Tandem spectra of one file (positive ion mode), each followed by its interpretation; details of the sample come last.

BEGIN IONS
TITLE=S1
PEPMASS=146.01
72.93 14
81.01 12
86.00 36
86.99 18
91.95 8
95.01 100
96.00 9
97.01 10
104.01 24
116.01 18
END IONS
Reads as inorganic or metal-containing ion. A better scan would help confirm this. Retention 4.1 min.

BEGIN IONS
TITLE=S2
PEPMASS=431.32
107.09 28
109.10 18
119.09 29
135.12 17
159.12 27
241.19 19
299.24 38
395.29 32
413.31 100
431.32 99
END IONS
Best ion formula, uncertain: C27H43O4+. Retention 4.1 min.

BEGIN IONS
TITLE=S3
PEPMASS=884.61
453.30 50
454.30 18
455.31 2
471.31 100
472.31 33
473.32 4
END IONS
Best ion formula, uncertain: C50H82N3O10+. This ion alone may not settle the call. Retention 4.2 min.

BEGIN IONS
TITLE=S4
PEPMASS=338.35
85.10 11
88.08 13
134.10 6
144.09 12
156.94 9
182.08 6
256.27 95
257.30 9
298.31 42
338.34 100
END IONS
Likely N-cyclohexylhexadecanamide, CCCCCCCCCCCCCCCC(=O)NC1CCCCC1 or a close isomer (C22H43NO, [M+H]+). Likely class: Fatty Acyls. A better scan would help confirm this. Retention 5.2 min.
Structure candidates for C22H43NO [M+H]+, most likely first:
  N-cyclohexylhexadecanamide, CCCCCCCCCCCCCCCC(=O)NC1CCCCC1 (70%)
  something else (30%)

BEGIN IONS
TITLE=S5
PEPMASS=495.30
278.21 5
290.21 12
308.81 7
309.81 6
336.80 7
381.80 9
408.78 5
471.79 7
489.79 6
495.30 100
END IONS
Composition C29H45NaO3P+; not identified further. This ion alone may not settle the call. Retention 5.2 min.

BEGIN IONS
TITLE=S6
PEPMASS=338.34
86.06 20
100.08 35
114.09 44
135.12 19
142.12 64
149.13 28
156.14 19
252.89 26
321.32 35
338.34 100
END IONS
Composition C22H44NO+; not identified further. A better scan would help confirm this. Retention 5.3 min.

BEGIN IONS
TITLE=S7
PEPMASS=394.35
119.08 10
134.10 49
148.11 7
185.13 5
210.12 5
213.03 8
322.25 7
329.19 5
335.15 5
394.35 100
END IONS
Likely DODPA, CC(C)(C)CC(C)(C)c1ccc(Nc2ccc(C(C)(C)CC(C)(C)C)cc2)cc1 (C28H43N, [M+H]+). Retention 5.7 min.
Structure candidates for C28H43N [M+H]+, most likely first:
  DODPA, CC(C)(C)CC(C)(C)c1ccc(Nc2ccc(C(C)(C)CC(C)(C)C)cc2)cc1 (78%)
  something else (22%)

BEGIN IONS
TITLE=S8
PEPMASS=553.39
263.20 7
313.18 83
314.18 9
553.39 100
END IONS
C30H58NaO5S+; most likely C30H58O5S as [M+Na]+. No structure assigned. Retention 5.8 min.
Structure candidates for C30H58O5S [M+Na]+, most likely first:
  Didodecyl 3,3'-sulphinylbispropionate, CCCCCCCCCCCCOC(=O)CC[S+]([O-])CCC(=O)OCCCCCCCCCCCC (37%)
  something else (63%)

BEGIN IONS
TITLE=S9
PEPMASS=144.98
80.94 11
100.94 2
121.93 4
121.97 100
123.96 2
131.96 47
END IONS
Probably not a sample metabolite as such: chromium adduct ion, CrC2H7NO3+. A better scan would help confirm this. Retention 6.6 min.

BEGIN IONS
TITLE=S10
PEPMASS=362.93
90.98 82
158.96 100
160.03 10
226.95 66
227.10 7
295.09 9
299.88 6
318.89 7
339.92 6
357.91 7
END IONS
Probably not a sample metabolite as such: salt cluster ion, C2H9O10SNa6+. Retention 6.9 min.

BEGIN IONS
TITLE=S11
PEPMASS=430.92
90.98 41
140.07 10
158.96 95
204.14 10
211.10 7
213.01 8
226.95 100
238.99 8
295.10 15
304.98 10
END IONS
Reads as inorganic or metal-containing ion. Retention 7.0 min.

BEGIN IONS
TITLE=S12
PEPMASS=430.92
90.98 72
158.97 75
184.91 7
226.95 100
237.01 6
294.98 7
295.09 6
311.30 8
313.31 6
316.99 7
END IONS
Reads as inorganic or metal-containing ion. Retention 7.0 min.

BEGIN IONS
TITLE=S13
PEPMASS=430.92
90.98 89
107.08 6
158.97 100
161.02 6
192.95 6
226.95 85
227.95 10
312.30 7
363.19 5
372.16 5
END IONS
Reads as inorganic or metal-containing ion. Retention 7.0 min.

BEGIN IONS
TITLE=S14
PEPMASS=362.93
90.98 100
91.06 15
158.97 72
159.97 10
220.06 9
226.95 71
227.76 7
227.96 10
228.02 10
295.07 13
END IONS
Reads as inorganic or metal-containing ion. Retention 7.2 min.

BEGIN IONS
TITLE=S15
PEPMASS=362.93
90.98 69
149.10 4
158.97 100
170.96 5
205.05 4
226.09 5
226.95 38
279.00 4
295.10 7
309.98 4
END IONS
Reads as inorganic or metal-containing ion. Retention 7.4 min.

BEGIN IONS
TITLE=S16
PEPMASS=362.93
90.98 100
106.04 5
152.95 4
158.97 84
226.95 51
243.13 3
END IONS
Probably not a sample metabolite as such: salt cluster ion, C2H9O10SNa6+. Retention 7.4 min.

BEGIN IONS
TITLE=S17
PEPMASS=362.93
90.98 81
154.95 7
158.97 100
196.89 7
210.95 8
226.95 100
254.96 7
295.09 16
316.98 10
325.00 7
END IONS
Probably not a sample metabolite as such: salt cluster ion, C2H9O10SNa6+. Retention 7.5 min.

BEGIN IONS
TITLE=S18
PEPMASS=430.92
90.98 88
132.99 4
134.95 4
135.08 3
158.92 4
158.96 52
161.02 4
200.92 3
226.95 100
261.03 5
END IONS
Reads as inorganic or metal-containing ion. Retention 7.5 min.

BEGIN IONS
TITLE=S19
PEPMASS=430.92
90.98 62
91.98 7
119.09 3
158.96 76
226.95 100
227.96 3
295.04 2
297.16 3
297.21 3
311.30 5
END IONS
Reads as inorganic or metal-containing ion. Retention 7.6 min.

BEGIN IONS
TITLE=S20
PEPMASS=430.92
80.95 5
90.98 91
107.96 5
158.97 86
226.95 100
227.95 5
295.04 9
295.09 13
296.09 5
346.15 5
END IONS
Reads as inorganic or metal-containing ion. Retention 7.6 min.

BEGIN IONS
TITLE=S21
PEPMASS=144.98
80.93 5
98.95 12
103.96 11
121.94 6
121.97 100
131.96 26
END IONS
Probably not a sample metabolite as such: chromium adduct ion, CrC2H7NO3+. Retention 7.6 min.

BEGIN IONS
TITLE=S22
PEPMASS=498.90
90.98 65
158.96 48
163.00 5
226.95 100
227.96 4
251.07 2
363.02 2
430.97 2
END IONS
Probably not a sample metabolite as such: salt cluster ion, C7H3O10F6Na6+. Retention 7.7 min.

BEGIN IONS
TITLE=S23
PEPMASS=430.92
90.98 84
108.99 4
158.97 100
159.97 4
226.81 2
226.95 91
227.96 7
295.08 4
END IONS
Reads as inorganic or metal-containing ion. Retention 7.7 min.

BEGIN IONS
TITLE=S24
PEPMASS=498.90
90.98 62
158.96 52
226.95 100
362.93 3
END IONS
Probably not a sample metabolite as such: salt cluster ion, C7H3O10F6Na6+. Retention 7.8 min.

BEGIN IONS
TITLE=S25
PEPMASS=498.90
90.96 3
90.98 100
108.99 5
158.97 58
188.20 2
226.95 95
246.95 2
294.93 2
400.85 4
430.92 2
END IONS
Probably not a sample metabolite as such: salt cluster ion, C7H3O10F6Na6+. Retention 7.8 min.

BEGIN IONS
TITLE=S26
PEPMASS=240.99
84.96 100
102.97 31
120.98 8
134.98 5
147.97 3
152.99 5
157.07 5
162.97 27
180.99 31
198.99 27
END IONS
Reads as inorganic or metal-containing ion. Retention 8.2 min.

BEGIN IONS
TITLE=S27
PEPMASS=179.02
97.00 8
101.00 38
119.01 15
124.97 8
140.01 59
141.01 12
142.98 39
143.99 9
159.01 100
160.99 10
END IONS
Composition C4H12NaO2S2+; not identified further. This ion alone may not settle the call. Retention 8.3 min.

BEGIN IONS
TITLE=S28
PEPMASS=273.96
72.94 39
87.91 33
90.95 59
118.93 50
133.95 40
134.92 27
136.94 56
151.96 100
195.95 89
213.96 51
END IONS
Reads as inorganic or metal-containing ion. Retention 8.3 min.

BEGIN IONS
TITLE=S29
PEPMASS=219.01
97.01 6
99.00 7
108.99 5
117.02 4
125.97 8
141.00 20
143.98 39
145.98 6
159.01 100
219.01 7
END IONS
Reads as inorganic or metal-containing ion. A better scan would help confirm this. Retention 8.4 min.

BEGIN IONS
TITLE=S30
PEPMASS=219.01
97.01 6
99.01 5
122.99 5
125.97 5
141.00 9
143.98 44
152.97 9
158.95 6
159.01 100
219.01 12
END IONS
Reads as inorganic or metal-containing ion. A better scan would help confirm this. Retention 8.4 min.

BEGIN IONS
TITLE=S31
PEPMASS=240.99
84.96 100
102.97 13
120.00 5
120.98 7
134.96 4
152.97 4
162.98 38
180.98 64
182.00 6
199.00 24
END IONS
Reads as inorganic or metal-containing ion. Retention 8.4 min.

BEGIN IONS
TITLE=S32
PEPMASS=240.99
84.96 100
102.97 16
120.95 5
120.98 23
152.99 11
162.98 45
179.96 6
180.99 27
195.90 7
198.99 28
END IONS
Reads as inorganic or metal-containing ion. Retention 8.4 min.

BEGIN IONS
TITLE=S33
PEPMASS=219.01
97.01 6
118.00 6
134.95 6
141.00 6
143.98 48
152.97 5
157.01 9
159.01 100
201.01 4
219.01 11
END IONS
Reads as inorganic or metal-containing ion. A better scan would help confirm this. Retention 8.5 min.

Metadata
MS platform: Maxis II HD Bruker q-TOF
Study design: A library of pure natural product standards isolated from various species was analyzed by untargeted LC-MS/MS in positive ion mode to build spectral libraries. of 96-well plates were pooled by column, and blank runs are included.
Run type: standard
Data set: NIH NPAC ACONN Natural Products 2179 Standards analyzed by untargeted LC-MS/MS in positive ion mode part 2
